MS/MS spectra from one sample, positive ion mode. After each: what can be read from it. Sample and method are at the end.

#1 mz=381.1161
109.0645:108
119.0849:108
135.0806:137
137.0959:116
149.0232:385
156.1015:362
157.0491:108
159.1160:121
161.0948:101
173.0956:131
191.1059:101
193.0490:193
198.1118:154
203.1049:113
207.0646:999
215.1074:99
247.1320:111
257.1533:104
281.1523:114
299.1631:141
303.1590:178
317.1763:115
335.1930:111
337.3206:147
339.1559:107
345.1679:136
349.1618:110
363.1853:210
Best ion formula, uncertain: C18H21O9+. Confidence 0.80. Elutes at 632 s.
Peak formulas, by exact mass: m/z 247.1320 C15H19O3+; m/z 207.0646 C11H11O4+; m/z 193.0490 C10H9O4+; m/z 191.1059 C12H15O2+; m/z 173.0956 C12H13O+; m/z 161.0948 C11H13O+; m/z 159.1160 C12H15+; m/z 157.0491 C7H9O4+; m/z 149.0232 C8H5O3+; m/z 137.0959 C9H13O+; m/z 135.0806 C9H11O+; m/z 119.0849 C9H11+; m/z 109.0645 C7H9O+

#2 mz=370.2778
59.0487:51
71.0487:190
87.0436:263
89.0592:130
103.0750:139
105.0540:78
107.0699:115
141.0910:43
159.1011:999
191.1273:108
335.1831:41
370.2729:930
By mass alone: 159.1011 C8H15O3+, 107.0699 C4H11O3+, 105.0540 C4H9O3+, 103.0750 C5H11O2+, 89.0592 C4H9O2+, 87.0436 C4H7O2+, 71.0487 C4H7O+, 59.0487 C3H7O+. Elutes at 637 s.

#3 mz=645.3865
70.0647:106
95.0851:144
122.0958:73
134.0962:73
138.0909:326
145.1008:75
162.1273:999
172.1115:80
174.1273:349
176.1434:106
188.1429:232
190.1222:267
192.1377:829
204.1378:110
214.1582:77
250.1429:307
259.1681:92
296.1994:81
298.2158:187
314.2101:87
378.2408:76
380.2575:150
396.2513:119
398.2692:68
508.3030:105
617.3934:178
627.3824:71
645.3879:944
Ranked ion formulas (unconfirmed): C39H53N2O6+ (score 0.38, explains 100%). Precursor loses CO to 617.3934. By mass alone: 174.1273 C12H16N+, 172.1115 C12H14N+, 162.1273 C11H16N+, 145.1008 C11H13+, 138.0909 C8H12NO+, 134.0962 C9H12N+, 122.0958 C8H12N+, 95.0851 C7H11+, 70.0647 C4H8N+. Elutes at 659 s.

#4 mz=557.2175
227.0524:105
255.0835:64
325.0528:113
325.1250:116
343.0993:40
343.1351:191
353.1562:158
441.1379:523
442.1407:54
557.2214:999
Likely formula C24H38O13 ([M+Na]+, ion C24H38NaO13+). Confidence 0.89. Elutes at 619 s.
Peak formulas, by exact mass: m/z 557.2214 C24H38NaO13+ (precursor); m/z 353.1562 C16H26NaO7+; m/z 343.1351 C14H24NaO8+; m/z 343.0993 C13H20NaO9+; m/z 325.1250 C14H22NaO7+; m/z 325.0528 C12H14NaO9+; m/z 255.0835 C10H16NaO6+; m/z 227.0524 C8H12NaO6+

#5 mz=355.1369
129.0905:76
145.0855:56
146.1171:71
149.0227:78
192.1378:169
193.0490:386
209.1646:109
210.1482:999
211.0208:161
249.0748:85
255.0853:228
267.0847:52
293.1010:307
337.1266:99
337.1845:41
Best ion formula, uncertain: C17H23O8+. This ion alone may not settle the call. Elutes at 618 s.

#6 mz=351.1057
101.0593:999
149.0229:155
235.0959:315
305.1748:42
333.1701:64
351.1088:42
Best ion formula, uncertain: C17H19O8+. Confidence 0.61. Elutes at 652 s.
Peak formulas, by exact mass: m/z 351.1088 C17H19O8+ (precursor); m/z 235.0959 C13H15O4+; m/z 149.0229 C8H5O3+; m/z 101.0593 C5H9O2+

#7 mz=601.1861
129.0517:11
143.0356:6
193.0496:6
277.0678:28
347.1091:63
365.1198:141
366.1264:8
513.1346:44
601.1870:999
[M+Na]+ of C28H34O13, probably O=C(OCCOCCO)c1ccccc1C(=O)OCCOCCOC(=O)c1ccccc1C(=O)OCCOCCO. Confidence 0.72. Elutes at 658 s.
Structure candidates for C28H34O13 [M+Na]+, most likely first: O=C(OCCOCCO)c1ccccc1C(=O)OCCOCCOC(=O)c1ccccc1C(=O)OCCOCCO, p=0.72; something else, p=0.28
Peak formulas, by exact mass: m/z 601.1870 C28H34NaO13+ (precursor); m/z 513.1346 C24H26NaO11+; m/z 365.1198 C16H22NaO8+; m/z 347.1091 C16H20NaO7+; m/z 277.0678 C12H14NaO6+; m/z 193.0496 C10H9O4+; m/z 129.0517 C4H10NaO3+

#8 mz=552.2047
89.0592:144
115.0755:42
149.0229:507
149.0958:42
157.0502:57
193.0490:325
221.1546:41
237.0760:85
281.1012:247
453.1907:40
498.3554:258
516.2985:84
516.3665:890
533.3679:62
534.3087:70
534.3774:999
Likely formula C26H30O12 ([M+NH4]+, ion C26H34NO12+). Elutes at 650 s.

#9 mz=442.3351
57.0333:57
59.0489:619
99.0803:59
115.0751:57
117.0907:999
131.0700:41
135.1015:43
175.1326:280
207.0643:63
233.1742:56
[M+NH4]+ of C21H44O8, probably PPG (7), CC(O)COC(C)COC(C)COC(C)COC(C)COC(C)COC(C)CO. Confidence 0.85. Elutes at 657 s.
Structure candidates for C21H44O8 [M+NH4]+, most likely first: PPG (7), CC(O)COC(C)COC(C)COC(C)COC(C)COC(C)COC(C)CO, p=0.85; CC(O)COCC(C)OCC(C)OCC(C)OCC(C)OCC(C)OCC(C)O, p=0.03; something else, p=0.12
Peak formulas, by exact mass: m/z 233.1742 C12H25O4+; m/z 175.1326 C9H19O3+; m/z 135.1015 C6H15O3+; m/z 131.0700 C6H11O3+; m/z 117.0907 C6H13O2+; m/z 115.0751 C6H11O2+; m/z 99.0803 C6H11O+; m/z 59.0489 C3H7O+; m/z 57.0333 C3H5O+

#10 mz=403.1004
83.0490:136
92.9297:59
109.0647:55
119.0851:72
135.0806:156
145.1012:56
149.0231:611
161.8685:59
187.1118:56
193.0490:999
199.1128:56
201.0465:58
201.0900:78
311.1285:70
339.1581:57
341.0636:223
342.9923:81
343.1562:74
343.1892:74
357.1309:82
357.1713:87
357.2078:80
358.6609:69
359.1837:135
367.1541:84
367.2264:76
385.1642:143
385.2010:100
Likely formula C20H18O9 ([M+H]+, ion C20H19O9+). Confidence 0.82. Elutes at 647 s.
Structure candidates for C20H18O9 [M+H]+, most likely first: O=C(O)c1ccc(C(=O)OCCOC(=O)c2ccc(C(=O)OCCO)cc2)cc1, p=0.37; O=C(O)c1ccccc1C(=O)OCCOCCOC(=O)c1ccccc1C(=O)O, p=0.24; O=C(O)c1ccccc1C(=O)OC(=O)c1ccccc1C(=O)OCCOCCO, p=0.06; something else, p=0.33
Peak formulas, by exact mass: m/z 341.0636 C18H13O7+; m/z 201.0900 C13H13O2+; m/z 193.0490 C10H9O4+; m/z 187.1118 C13H15O+; m/z 149.0231 C8H5O3+; m/z 145.1012 C11H13+; m/z 135.0806 C9H11O+; m/z 119.0851 C9H11+; m/z 109.0647 C7H9O+; m/z 83.0490 C5H7O+

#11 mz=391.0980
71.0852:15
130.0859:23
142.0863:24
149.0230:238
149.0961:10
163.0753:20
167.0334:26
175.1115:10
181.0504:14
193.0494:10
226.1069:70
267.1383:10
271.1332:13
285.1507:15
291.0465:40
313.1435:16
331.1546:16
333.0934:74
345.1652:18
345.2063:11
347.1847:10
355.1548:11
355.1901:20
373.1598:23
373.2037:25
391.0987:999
Best ion formula, uncertain: C17H20NaO9+. This ion alone may not settle the call. Confidence 0.74. Elutes at 629 s.
Peak formulas, by exact mass: m/z 391.0987 C17H20NaO9+ (precursor); m/z 333.0934 C15H18NaO7+; m/z 291.0465 C12H12NaO7+; m/z 193.0494 C10H9O4+; m/z 175.1115 C12H15O+; m/z 167.0334 C8H7O4+; m/z 163.0753 C10H11O2+; m/z 149.0961 C10H13O+; m/z 149.0230 C8H5O3+; m/z 71.0852 C5H11+

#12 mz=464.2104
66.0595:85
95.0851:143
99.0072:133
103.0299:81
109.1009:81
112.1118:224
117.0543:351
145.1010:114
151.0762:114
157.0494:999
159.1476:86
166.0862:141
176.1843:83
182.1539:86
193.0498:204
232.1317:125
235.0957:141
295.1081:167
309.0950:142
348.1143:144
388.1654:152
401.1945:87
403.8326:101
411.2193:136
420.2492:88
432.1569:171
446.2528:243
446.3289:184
Best ion formula, uncertain: C20H34NO11+. Confidence 0.62. Elutes at 635 s.
Peak formulas, by exact mass: m/z 235.0957 C13H15O4+; m/z 232.1317 C14H18NO2+; m/z 193.0498 C10H9O4+; m/z 182.1539 C11H20NO+; m/z 166.0862 C9H12NO2+; m/z 157.0494 C7H9O4+; m/z 145.1010 C11H13+; m/z 117.0543 C5H9O3+; m/z 109.1009 C8H13+; m/z 99.0072 C4H3O3+; m/z 95.0851 C7H11+

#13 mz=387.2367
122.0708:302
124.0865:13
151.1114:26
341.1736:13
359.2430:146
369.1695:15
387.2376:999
Best ion formula, uncertain: C21H31N4O3+. Confidence 0.50. Elutes at 638 s.
Peak formulas, by exact mass: m/z 387.2376 C21H31N4O3+ (precursor); m/z 359.2430 C20H31N4O2+; m/z 151.1114 C10H15O+; m/z 124.0865 C6H10N3+; m/z 122.0708 C6H8N3+

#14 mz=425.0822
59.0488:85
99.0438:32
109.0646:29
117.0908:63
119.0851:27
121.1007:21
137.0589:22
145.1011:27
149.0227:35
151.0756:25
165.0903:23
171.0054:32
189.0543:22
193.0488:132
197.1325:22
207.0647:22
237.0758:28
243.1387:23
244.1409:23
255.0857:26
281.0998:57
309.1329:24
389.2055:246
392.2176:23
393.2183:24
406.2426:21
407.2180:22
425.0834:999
Likely formula C20H18O9 ([M+Na]+, ion C20H18NaO9+). This ion alone may not settle the call. Confidence 0.73. Elutes at 650 s.
Peak formulas, by exact mass: m/z 425.0834 C20H18NaO9+ (precursor); m/z 255.0857 C12H15O6+; m/z 237.0758 C12H13O5+; m/z 207.0647 C11H11O4+; m/z 193.0488 C10H9O4+; m/z 189.0543 C11H9O3+; m/z 165.0903 C10H13O2+; m/z 151.0756 C9H11O2+; m/z 149.0227 C8H5O3+; m/z 145.1011 C11H13+; m/z 137.0589 C8H9O2+; m/z 121.1007 C9H13+; m/z 119.0851 C9H11+; m/z 109.0646 C7H9O+; m/z 99.0438 C5H7O2+; m/z 59.0488 C3H7O+

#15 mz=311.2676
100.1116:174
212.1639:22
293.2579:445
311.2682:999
Tentatively 1,8-diazacycloicosane-9,20-dione, O=C1CCCCCCCCCCC(=O)NCCCCCCN1 (C18H34N2O2, [M+H]+). Confidence 0.52. Elutes at 640 s.
Structure candidates for C18H34N2O2 [M+H]+, most likely first: 1,8-diazacycloicosane-9,20-dione, O=C1CCCCCCCCCCC(=O)NCCCCCCN1, p=0.52; something else, p=0.48
Peak formulas, by exact mass: m/z 311.2682 C18H35N2O2+ (precursor); m/z 293.2579 C18H33N2O+; m/z 212.1639 C12H22NO2+; m/z 100.1116 C6H14N+

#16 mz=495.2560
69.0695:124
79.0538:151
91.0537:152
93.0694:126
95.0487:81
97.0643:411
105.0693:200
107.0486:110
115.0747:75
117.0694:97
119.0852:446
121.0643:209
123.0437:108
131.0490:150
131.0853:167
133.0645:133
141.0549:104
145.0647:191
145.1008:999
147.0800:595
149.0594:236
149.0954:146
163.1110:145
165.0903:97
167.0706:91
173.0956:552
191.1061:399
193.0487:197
Best ion formula, uncertain: C26H39O9+. Confidence 0.80. Elutes at 637 s.
Peak formulas, by exact mass: m/z 193.0487 C10H9O4+; m/z 191.1061 C12H15O2+; m/z 173.0956 C12H13O+; m/z 167.0706 C9H11O3+; m/z 165.0903 C10H13O2+; m/z 163.1110 C11H15O+; m/z 149.0954 C10H13O+; m/z 149.0594 C9H9O2+; m/z 147.0800 C10H11O+; m/z 145.1008 C11H13+; m/z 145.0647 C10H9O+; m/z 141.0549 C7H9O3+; m/z 133.0645 C9H9O+; m/z 131.0853 C10H11+; m/z 131.0490 C9H7O+; m/z 123.0437 C7H7O2+; m/z 121.0643 C8H9O+; m/z 119.0852 C9H11+; m/z 117.0694 C9H9+; m/z 115.0747 C6H11O2+; m/z 107.0486 C7H7O+; m/z 105.0693 C8H9+; m/z 97.0643 C6H9O+; m/z 95.0487 C6H7O+; m/z 93.0694 C7H9+; m/z 91.0537 C7H7+; m/z 79.0538 C6H7+; m/z 69.0695 C5H9+

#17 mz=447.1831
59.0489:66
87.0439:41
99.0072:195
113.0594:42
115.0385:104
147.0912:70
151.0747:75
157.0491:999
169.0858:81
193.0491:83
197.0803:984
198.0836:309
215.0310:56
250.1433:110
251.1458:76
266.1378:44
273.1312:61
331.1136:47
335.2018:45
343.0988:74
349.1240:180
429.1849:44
Likely formula C20H30O11 ([M+H]+, ion C20H31O11+). Likely class: Carboxylic acids and derivatives. This ion alone may not settle the call. Confidence 0.84. Elutes at 636 s.
Peak formulas, by exact mass: m/z 197.0803 C10H13O4+; m/z 193.0491 C10H9O4+; m/z 169.0858 C9H13O3+; m/z 157.0491 C7H9O4+; m/z 151.0747 C9H11O2+; m/z 115.0385 C5H7O3+; m/z 113.0594 C6H9O2+; m/z 99.0072 C4H3O3+; m/z 87.0439 C4H7O2+; m/z 59.0489 C3H7O+

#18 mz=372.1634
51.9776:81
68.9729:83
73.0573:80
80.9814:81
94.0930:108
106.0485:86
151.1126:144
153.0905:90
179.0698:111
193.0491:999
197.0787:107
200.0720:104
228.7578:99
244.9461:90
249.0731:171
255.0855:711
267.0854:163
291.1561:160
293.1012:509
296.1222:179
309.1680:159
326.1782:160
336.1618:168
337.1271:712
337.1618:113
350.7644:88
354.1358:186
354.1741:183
Best ion formula, uncertain: C17H26NO8+. This scan alone may not settle the call. Confidence 0.76. Elutes at 617 s.
Peak formulas, by exact mass: m/z 337.1271 C17H21O7+; m/z 293.1012 C15H17O6+; m/z 267.0854 C13H15O6+; m/z 255.0855 C12H15O6+; m/z 193.0491 C10H9O4+; m/z 179.0698 C10H11O3+; m/z 153.0905 C9H13O2+; m/z 80.9814 HO5+

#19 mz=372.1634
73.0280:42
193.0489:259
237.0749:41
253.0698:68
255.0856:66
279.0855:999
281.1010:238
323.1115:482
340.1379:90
Likely formula C17H22O8 ([M+NH4]+, ion C17H26NO8+). Confidence 0.76. Elutes at 646 s.
Peak formulas, by exact mass: m/z 340.1379 C16H22NO7+; m/z 323.1115 C16H19O7+; m/z 281.1010 C14H17O6+; m/z 279.0855 C14H15O6+; m/z 255.0856 C12H15O6+; m/z 253.0698 C12H13O6+; m/z 237.0749 C12H13O5+; m/z 193.0489 C10H9O4+; m/z 73.0280 C3H5O2+

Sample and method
Source given for the study: environmental samples
MS platform: LTQ Orbitrap Elite
Study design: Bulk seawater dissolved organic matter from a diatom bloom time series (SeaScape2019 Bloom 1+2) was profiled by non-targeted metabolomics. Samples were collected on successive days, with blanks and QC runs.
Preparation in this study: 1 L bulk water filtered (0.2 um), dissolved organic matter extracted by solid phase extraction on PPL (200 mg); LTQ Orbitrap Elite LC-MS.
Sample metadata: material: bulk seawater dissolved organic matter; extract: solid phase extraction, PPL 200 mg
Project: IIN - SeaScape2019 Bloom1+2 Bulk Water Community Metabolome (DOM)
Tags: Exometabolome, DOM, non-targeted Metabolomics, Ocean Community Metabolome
